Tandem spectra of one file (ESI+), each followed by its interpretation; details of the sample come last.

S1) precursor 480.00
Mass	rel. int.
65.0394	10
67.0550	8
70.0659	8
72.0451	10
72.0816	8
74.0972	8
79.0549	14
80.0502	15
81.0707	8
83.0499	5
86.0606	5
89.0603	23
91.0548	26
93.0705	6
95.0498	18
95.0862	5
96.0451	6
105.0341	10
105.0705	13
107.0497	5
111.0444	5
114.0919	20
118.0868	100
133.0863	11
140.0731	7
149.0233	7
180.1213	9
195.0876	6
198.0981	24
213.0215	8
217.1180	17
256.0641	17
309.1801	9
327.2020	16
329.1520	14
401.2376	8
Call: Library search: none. Formula: undetermined. Small ions: 133.0863 C6H13O3+, 118.0868 C5H12NO2+, 114.0919 C6H12NO+, 107.0497 C7H7O+. Retention time: 1.9 min.

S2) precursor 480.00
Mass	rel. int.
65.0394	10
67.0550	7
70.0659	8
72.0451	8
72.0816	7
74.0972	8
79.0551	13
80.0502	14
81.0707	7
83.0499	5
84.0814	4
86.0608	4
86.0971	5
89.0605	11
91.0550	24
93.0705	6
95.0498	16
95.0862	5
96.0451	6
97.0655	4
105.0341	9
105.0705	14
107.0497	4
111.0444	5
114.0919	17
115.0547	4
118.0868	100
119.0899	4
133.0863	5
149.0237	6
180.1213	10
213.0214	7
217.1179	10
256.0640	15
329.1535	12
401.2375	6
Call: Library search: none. Formula: undetermined. Small ions: 118.0868 C5H12NO2+, 114.0919 C6H12NO+. Retention time: 1.9 min.

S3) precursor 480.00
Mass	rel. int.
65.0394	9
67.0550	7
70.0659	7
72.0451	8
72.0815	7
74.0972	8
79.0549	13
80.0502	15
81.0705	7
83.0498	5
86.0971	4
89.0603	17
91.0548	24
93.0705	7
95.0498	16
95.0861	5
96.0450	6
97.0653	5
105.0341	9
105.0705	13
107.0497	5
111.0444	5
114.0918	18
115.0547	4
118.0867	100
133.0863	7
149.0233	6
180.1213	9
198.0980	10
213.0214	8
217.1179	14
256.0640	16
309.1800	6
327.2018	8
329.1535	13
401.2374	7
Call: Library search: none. Formula: undetermined. Small ions: 133.0863 C6H13O3+, 118.0867 C5H12NO2+, 114.0918 C6H12NO+, 91.0548 C7H7+. Possible markers: 91.0548 (benzyl or tropylium). Retention time: 1.9 min.

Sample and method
Study organism: Water
Preparation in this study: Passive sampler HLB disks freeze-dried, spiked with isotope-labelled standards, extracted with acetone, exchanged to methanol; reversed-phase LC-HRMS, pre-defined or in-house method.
Material: river water passive sampler extract
Method: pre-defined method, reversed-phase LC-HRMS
Keywords: Network
